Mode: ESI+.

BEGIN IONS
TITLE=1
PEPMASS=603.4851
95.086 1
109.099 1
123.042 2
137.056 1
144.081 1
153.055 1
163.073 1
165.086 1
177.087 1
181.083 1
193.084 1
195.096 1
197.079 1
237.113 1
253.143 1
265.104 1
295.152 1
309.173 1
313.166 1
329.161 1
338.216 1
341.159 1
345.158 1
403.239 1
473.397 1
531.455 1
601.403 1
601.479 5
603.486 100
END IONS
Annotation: Fragments with one fitting formula: 153.055 C8H9O3+, 144.081 C10H10N+, 95.086 C7H11+. No confident formula. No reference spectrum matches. Elutes at 9.9 min.

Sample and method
Acquired on: maXis
Material: synthetic N-acyl amide mixture from C22:4 fatty acid
Method: LC-MS/MS positive mode, maXis Q-ToF
Run type: standard
Dataset: Synthetic mixtures of acyl amides
Repository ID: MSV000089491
